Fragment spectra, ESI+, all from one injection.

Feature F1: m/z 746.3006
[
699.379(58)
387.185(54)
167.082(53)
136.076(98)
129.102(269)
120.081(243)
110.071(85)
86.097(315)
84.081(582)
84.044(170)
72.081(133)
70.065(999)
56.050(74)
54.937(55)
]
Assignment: Low-mass fragments fit 167.082 C8H11N2O2+, 110.071 C5H8N3+, 86.097 C5H12N+, 84.081 C5H10N+, 84.044 C4H6NO+, 72.081 C4H10N+, 70.065 C4H8N+, 56.050 C3H6N+. Possible markers: 86.097 (leucine or isoleucine immonium), 84.081 (lysine or pipecolate immonium), 84.044 (glutamate or glutamine fragment). Ranked ion formulas (unconfirmed): C50H40N3O4+, score 0.12. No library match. Eluted at 4.5 min.

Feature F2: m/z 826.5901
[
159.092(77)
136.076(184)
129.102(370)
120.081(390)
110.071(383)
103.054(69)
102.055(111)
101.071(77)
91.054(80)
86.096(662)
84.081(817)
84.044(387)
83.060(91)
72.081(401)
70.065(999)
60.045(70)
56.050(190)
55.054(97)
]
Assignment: Low-mass fragments fit 159.092 C10H11N2+, 110.071 C5H8N3+, 103.054 C8H7+, 102.055 C4H8NO2+, 101.071 C4H9N2O+, 91.054 C7H7+, 86.096 C5H12N+, 84.081 C5H10N+, 84.044 C4H6NO+, 83.060 C4H7N2+, 72.081 C4H10N+, 70.065 C4H8N+, 60.045 C2H6NO+, 56.050 C3H6N+, 55.054 C4H7+. Possible markers: 110.071 (histidine immonium), 86.096 (leucine or isoleucine immonium), 84.081 (lysine or pipecolate immonium). No confident formula. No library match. Eluted at 4.8 min.

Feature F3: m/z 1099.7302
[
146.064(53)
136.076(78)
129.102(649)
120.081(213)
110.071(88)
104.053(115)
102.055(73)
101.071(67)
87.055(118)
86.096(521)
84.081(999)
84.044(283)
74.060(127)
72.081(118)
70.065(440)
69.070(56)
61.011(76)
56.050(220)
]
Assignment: Low-mass fragments fit 110.071 C5H8N3+, 102.055 C4H8NO2+, 101.071 C4H9N2O+, 87.055 C3H7N2O+, 86.096 C5H12N+, 84.081 C5H10N+, 84.044 C4H6NO+, 74.060 C3H8NO+, 72.081 C4H10N+, 70.065 C4H8N+, 69.070 C5H9+, 56.050 C3H6N+. Possible markers: 86.096 (leucine or isoleucine immonium), 84.081 (lysine or pipecolate immonium), 84.044 (glutamate or glutamine fragment). No confident formula. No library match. Eluted at 4.6 min.

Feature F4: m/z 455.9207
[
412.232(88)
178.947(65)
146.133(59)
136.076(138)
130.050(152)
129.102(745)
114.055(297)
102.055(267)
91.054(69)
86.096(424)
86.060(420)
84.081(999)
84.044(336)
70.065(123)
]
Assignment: Low-mass fragments fit 130.050 C5H8NO3+, 114.055 C5H8NO2+, 102.055 C4H8NO2+, 91.054 C7H7+, 86.096 C5H12N+, 86.060 C4H8NO+, 84.081 C5H10N+, 84.044 C4H6NO+, 70.065 C4H8N+. Possible markers: 86.096 (leucine or isoleucine immonium), 84.081 (lysine or pipecolate immonium), 84.044 (glutamate or glutamine fragment). No confident formula. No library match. Eluted at 3.6 min.

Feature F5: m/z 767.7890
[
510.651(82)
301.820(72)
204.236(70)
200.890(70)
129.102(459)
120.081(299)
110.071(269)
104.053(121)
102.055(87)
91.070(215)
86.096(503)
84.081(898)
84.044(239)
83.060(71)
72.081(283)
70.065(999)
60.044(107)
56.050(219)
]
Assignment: Low-mass fragments fit 110.071 C5H8N3+, 102.055 C4H8NO2+, 86.096 C5H12N+, 84.081 C5H10N+, 84.044 C4H6NO+, 83.060 C4H7N2+, 72.081 C4H10N+, 70.065 C4H8N+, 60.044 C2H6NO+, 56.050 C3H6N+. Possible markers: 110.071 (histidine immonium), 86.096 (leucine or isoleucine immonium), 84.081 (lysine or pipecolate immonium). No confident formula. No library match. Eluted at 4.3 min.

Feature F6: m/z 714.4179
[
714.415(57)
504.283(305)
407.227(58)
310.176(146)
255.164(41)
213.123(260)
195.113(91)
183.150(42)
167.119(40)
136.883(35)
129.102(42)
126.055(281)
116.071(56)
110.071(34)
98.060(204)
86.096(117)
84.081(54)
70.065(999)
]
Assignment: Low-mass fragments fit 126.055 C6H8NO2+, 116.071 C5H10NO2+, 98.060 C5H8NO+, 86.096 C5H12N+, 84.081 C5H10N+, 70.065 C4H8N+. Possible markers: 70.065 (proline immonium). No confident formula. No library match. Eluted at 3.7 min.

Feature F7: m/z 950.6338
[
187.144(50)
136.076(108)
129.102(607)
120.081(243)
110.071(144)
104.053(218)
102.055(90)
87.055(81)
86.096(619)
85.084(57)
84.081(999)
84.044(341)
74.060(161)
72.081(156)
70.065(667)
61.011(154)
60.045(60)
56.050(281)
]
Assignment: Low-mass fragments fit 110.071 C5H8N3+, 102.055 C4H8NO2+, 87.055 C3H7N2O+, 86.096 C5H12N+, 84.081 C5H10N+, 84.044 C4H6NO+, 74.060 C3H8NO+, 72.081 C4H10N+, 70.065 C4H8N+, 60.045 C2H6NO+, 56.050 C3H6N+. Possible markers: 86.096 (leucine or isoleucine immonium), 84.081 (lysine or pipecolate immonium), 84.044 (glutamate or glutamine fragment). No confident formula. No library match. Eluted at 4.5 min.

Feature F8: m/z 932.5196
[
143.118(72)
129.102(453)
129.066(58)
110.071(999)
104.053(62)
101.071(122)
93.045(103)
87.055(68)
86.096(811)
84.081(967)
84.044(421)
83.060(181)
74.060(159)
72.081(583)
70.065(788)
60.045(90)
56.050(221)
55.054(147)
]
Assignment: Low-mass fragments fit 143.118 C7H15N2O+, 129.066 C5H9N2O2+, 110.071 C5H8N3+, 101.071 C4H9N2O+, 93.045 C5H5N2+, 87.055 C3H7N2O+, 86.096 C5H12N+, 84.081 C5H10N+, 84.044 C4H6NO+, 83.060 C4H7N2+, 74.060 C3H8NO+, 72.081 C4H10N+, 70.065 C4H8N+, 60.045 C2H6NO+, 56.050 C3H6N+, 55.054 C4H7+. Possible markers: 110.071 (histidine immonium), 86.096 (leucine or isoleucine immonium), 84.081 (lysine or pipecolate immonium). No confident formula. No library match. Eluted at 4.2 min.

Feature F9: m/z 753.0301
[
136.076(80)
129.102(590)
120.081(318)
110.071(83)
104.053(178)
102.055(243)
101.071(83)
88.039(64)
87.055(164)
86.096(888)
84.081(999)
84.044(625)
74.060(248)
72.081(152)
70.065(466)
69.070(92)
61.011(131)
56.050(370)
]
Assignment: Low-mass fragments fit 110.071 C5H8N3+, 102.055 C4H8NO2+, 101.071 C4H9N2O+, 88.039 C3H6NO2+, 87.055 C3H7N2O+, 86.096 C5H12N+, 84.081 C5H10N+, 84.044 C4H6NO+, 74.060 C3H8NO+, 72.081 C4H10N+, 70.065 C4H8N+, 69.070 C5H9+, 56.050 C3H6N+. Possible markers: 86.096 (leucine or isoleucine immonium), 84.081 (lysine or pipecolate immonium), 84.044 (glutamate or glutamine fragment). No confident formula. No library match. Eluted at 4.7 min.

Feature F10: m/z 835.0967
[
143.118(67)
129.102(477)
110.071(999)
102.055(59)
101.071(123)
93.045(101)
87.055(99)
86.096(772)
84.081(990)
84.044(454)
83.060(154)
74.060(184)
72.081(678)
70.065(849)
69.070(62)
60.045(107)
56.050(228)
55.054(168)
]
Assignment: Low-mass fragments fit 143.118 C7H15N2O+, 110.071 C5H8N3+, 102.055 C4H8NO2+, 101.071 C4H9N2O+, 93.045 C5H5N2+, 87.055 C3H7N2O+, 86.096 C5H12N+, 84.081 C5H10N+, 84.044 C4H6NO+, 83.060 C4H7N2+, 74.060 C3H8NO+, 72.081 C4H10N+, 70.065 C4H8N+, 69.070 C5H9+, 60.045 C2H6NO+, 56.050 C3H6N+, 55.054 C4H7+. Possible markers: 110.071 (histidine immonium), 86.096 (leucine or isoleucine immonium), 84.081 (lysine or pipecolate immonium). No confident formula. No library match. Eluted at 4.1 min.

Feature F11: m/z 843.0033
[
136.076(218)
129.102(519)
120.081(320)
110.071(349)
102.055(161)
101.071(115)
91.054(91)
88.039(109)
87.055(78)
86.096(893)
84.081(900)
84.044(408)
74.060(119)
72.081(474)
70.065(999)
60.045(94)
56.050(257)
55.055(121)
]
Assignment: Low-mass fragments fit 110.071 C5H8N3+, 102.055 C4H8NO2+, 101.071 C4H9N2O+, 91.054 C7H7+, 88.039 C3H6NO2+, 87.055 C3H7N2O+, 86.096 C5H12N+, 84.081 C5H10N+, 84.044 C4H6NO+, 74.060 C3H8NO+, 72.081 C4H10N+, 70.065 C4H8N+, 60.045 C2H6NO+, 56.050 C3H6N+, 55.055 C4H7+. Possible markers: 110.071 (histidine immonium), 86.096 (leucine or isoleucine immonium), 84.081 (lysine or pipecolate immonium). No confident formula. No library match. Eluted at 4.5 min.

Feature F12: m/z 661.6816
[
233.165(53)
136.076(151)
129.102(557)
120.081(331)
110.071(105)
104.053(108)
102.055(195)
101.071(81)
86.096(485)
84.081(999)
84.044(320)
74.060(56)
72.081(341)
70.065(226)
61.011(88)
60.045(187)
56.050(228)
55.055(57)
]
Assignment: Low-mass fragments fit 110.071 C5H8N3+, 102.055 C4H8NO2+, 101.071 C4H9N2O+, 86.096 C5H12N+, 84.081 C5H10N+, 84.044 C4H6NO+, 74.060 C3H8NO+, 72.081 C4H10N+, 70.065 C4H8N+, 60.045 C2H6NO+, 56.050 C3H6N+, 55.055 C4H7+. Possible markers: 86.096 (leucine or isoleucine immonium), 84.081 (lysine or pipecolate immonium), 84.044 (glutamate or glutamine fragment). No confident formula. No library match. Eluted at 4.3 min.

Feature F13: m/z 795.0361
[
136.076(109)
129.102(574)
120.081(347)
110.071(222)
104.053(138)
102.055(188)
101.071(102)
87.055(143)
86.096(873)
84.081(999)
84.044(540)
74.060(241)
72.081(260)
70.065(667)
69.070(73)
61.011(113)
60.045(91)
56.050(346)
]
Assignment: Low-mass fragments fit 110.071 C5H8N3+, 102.055 C4H8NO2+, 101.071 C4H9N2O+, 87.055 C3H7N2O+, 86.096 C5H12N+, 84.081 C5H10N+, 84.044 C4H6NO+, 74.060 C3H8NO+, 72.081 C4H10N+, 70.065 C4H8N+, 69.070 C5H9+, 60.045 C2H6NO+, 56.050 C3H6N+. Possible markers: 110.071 (histidine immonium), 86.096 (leucine or isoleucine immonium), 84.081 (lysine or pipecolate immonium). No confident formula. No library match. Eluted at 4.7 min.

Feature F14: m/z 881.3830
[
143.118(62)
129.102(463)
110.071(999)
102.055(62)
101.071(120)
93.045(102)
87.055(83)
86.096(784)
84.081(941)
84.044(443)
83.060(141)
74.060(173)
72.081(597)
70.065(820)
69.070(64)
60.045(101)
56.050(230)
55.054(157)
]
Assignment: Low-mass fragments fit 143.118 C7H15N2O+, 110.071 C5H8N3+, 102.055 C4H8NO2+, 101.071 C4H9N2O+, 93.045 C5H5N2+, 87.055 C3H7N2O+, 86.096 C5H12N+, 84.081 C5H10N+, 84.044 C4H6NO+, 83.060 C4H7N2+, 74.060 C3H8NO+, 72.081 C4H10N+, 70.065 C4H8N+, 69.070 C5H9+, 60.045 C2H6NO+, 56.050 C3H6N+, 55.054 C4H7+. Possible markers: 110.071 (histidine immonium), 86.096 (leucine or isoleucine immonium), 84.081 (lysine or pipecolate immonium). No confident formula. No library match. Eluted at 4.1 min.

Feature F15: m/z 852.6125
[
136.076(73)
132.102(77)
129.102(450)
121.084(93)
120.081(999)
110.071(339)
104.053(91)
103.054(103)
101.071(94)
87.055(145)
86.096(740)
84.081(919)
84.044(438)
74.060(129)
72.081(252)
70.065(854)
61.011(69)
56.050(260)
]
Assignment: Low-mass fragments fit 132.102 C6H14NO2+, 110.071 C5H8N3+, 103.054 C8H7+, 101.071 C4H9N2O+, 87.055 C3H7N2O+, 86.096 C5H12N+, 84.081 C5H10N+, 84.044 C4H6NO+, 74.060 C3H8NO+, 72.081 C4H10N+, 70.065 C4H8N+, 56.050 C3H6N+. Possible markers: 110.071 (histidine immonium), 86.096 (leucine or isoleucine immonium), 84.081 (lysine or pipecolate immonium). No confident formula. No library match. Eluted at 4.6 min.

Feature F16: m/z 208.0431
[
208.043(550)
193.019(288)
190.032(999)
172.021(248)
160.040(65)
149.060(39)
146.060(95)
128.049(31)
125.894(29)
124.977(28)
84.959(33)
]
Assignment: Ion formula probably C10H10NO2S+. Eluted at 3.8 min.
Peak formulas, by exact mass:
- 208.043 precursor
- 193.019 C9H7NO2S+•
- 190.032 C10H8NOS+ (H2O lost)
- 172.021 C10H6NS+ (2 H2O lost)
- 160.040 C9H6NO2+ (CH4S lost)
- 146.060 C9H8NO+ (CH2OS lost)

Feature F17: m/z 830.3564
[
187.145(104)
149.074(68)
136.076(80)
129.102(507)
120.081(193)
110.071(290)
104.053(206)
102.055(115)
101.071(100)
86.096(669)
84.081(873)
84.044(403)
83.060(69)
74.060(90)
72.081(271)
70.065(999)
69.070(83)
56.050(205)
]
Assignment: Low-mass fragments fit 110.071 C5H8N3+, 102.055 C4H8NO2+, 101.071 C4H9N2O+, 86.096 C5H12N+, 84.081 C5H10N+, 84.044 C4H6NO+, 83.060 C4H7N2+, 74.060 C3H8NO+, 72.081 C4H10N+, 70.065 C4H8N+, 69.070 C5H9+, 56.050 C3H6N+. Possible markers: 110.071 (histidine immonium), 86.096 (leucine or isoleucine immonium), 84.081 (lysine or pipecolate immonium). No confident formula. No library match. Eluted at 4.5 min.

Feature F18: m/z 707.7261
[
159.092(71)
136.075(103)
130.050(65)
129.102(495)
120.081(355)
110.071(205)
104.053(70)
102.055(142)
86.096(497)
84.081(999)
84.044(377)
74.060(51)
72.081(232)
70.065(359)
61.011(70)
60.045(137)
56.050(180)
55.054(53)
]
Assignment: Low-mass fragments fit 159.092 C10H11N2+, 130.050 C5H8NO3+, 110.071 C5H8N3+, 102.055 C4H8NO2+, 86.096 C5H12N+, 84.081 C5H10N+, 84.044 C4H6NO+, 74.060 C3H8NO+, 72.081 C4H10N+, 70.065 C4H8N+, 60.045 C2H6NO+, 56.050 C3H6N+, 55.054 C4H7+. Possible markers: 110.071 (histidine immonium), 86.096 (leucine or isoleucine immonium), 84.081 (lysine or pipecolate immonium). No confident formula. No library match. Eluted at 4.3 min.

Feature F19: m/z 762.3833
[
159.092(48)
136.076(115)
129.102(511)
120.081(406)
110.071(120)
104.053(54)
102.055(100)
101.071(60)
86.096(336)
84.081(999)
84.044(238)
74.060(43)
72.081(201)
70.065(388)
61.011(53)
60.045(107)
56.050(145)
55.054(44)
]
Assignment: Low-mass fragments fit 110.071 C5H8N3+, 102.055 C4H8NO2+, 101.071 C4H9N2O+, 86.096 C5H12N+, 84.081 C5H10N+, 84.044 C4H6NO+, 72.081 C4H10N+, 70.065 C4H8N+, 60.045 C2H6NO+, 56.050 C3H6N+. Possible markers: 86.096 (leucine or isoleucine immonium), 84.081 (lysine or pipecolate immonium), 84.044 (glutamate or glutamine fragment). No confident formula. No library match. Eluted at 4.3 min.

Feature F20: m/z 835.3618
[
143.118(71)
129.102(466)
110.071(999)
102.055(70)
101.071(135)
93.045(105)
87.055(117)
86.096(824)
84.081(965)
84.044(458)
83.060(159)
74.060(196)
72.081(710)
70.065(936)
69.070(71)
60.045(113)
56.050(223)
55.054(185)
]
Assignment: Low-mass fragments fit 143.118 C7H15N2O+, 110.071 C5H8N3+, 102.055 C4H8NO2+, 101.071 C4H9N2O+, 93.045 C5H5N2+, 87.055 C3H7N2O+, 86.096 C5H12N+, 84.081 C5H10N+, 84.044 C4H6NO+, 83.060 C4H7N2+, 74.060 C3H8NO+, 72.081 C4H10N+, 70.065 C4H8N+, 69.070 C5H9+, 60.045 C2H6NO+, 56.050 C3H6N+, 55.054 C4H7+. Possible markers: 110.071 (histidine immonium), 86.096 (leucine or isoleucine immonium), 84.081 (lysine or pipecolate immonium). No confident formula. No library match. Eluted at 4.2 min.

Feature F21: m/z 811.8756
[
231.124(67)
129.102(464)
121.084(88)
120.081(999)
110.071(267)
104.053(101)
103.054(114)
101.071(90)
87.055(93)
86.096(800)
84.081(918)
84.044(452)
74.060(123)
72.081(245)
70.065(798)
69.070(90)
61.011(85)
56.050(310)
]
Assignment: Low-mass fragments fit 110.071 C5H8N3+, 103.054 C8H7+, 101.071 C4H9N2O+, 87.055 C3H7N2O+, 86.096 C5H12N+, 84.081 C5H10N+, 84.044 C4H6NO+, 74.060 C3H8NO+, 72.081 C4H10N+, 70.065 C4H8N+, 69.070 C5H9+, 56.050 C3H6N+. Possible markers: 110.071 (histidine immonium), 86.096 (leucine or isoleucine immonium), 84.081 (lysine or pipecolate immonium). No confident formula. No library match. Eluted at 4.5 min.

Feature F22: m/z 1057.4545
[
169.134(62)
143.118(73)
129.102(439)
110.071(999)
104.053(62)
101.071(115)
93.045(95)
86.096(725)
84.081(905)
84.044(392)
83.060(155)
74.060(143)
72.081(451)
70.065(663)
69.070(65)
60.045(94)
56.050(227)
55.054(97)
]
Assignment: Low-mass fragments fit 169.134 C9H17N2O+, 143.118 C7H15N2O+, 110.071 C5H8N3+, 101.071 C4H9N2O+, 93.045 C5H5N2+, 86.096 C5H12N+, 84.081 C5H10N+, 84.044 C4H6NO+, 83.060 C4H7N2+, 74.060 C3H8NO+, 72.081 C4H10N+, 70.065 C4H8N+, 69.070 C5H9+, 60.045 C2H6NO+, 56.050 C3H6N+, 55.054 C4H7+. Possible markers: 110.071 (histidine immonium), 86.096 (leucine or isoleucine immonium), 84.081 (lysine or pipecolate immonium). No confident formula. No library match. Eluted at 4.1 min.

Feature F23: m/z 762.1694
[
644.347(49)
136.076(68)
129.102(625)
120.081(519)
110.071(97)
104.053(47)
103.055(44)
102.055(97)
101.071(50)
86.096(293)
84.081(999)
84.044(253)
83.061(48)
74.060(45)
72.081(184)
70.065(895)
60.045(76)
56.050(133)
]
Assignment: Low-mass fragments fit 110.071 C5H8N3+, 102.055 C4H8NO2+, 86.096 C5H12N+, 84.081 C5H10N+, 84.044 C4H6NO+, 72.081 C4H10N+, 70.065 C4H8N+, 60.045 C2H6NO+, 56.050 C3H6N+. Possible markers: 84.081 (lysine or pipecolate immonium), 84.044 (glutamate or glutamine fragment), 70.065 (proline immonium). No confident formula. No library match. Eluted at 4.3 min.

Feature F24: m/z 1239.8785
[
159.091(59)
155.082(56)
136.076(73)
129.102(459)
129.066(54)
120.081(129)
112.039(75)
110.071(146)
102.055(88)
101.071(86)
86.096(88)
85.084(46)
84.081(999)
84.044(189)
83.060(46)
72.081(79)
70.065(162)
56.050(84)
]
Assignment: Low-mass fragments fit 159.091 C10H11N2+, 155.082 C7H11N2O2+, 129.066 C5H9N2O2+, 112.039 C5H6NO2+, 110.071 C5H8N3+, 102.055 C4H8NO2+, 101.071 C4H9N2O+, 86.096 C5H12N+, 84.081 C5H10N+, 84.044 C4H6NO+, 72.081 C4H10N+, 70.065 C4H8N+, 56.050 C3H6N+. Possible markers: 84.081 (lysine or pipecolate immonium), 84.044 (glutamate or glutamine fragment), 70.065 (proline immonium). No confident formula. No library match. Eluted at 4.3 min.

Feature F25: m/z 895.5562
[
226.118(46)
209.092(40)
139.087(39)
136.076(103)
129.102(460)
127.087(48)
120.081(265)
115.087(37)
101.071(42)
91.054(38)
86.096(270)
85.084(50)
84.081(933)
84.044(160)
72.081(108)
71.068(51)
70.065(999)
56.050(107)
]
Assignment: Low-mass fragments fit 86.096 C5H12N+, 84.081 C5H10N+, 84.044 C4H6NO+, 72.081 C4H10N+, 70.065 C4H8N+, 56.050 C3H6N+. Possible markers: 86.096 (leucine or isoleucine immonium), 84.081 (lysine or pipecolate immonium), 84.044 (glutamate or glutamine fragment). No confident formula. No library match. Eluted at 4.3 min.

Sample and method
Organism: Mus musculus
Mass spectrometer: Q Exactive
Preparation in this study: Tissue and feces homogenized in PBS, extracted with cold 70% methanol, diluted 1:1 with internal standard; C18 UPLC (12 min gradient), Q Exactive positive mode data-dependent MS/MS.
Extract: 70% methanol
Material: liver
Dataset: BAAT knockout mouse metabolome
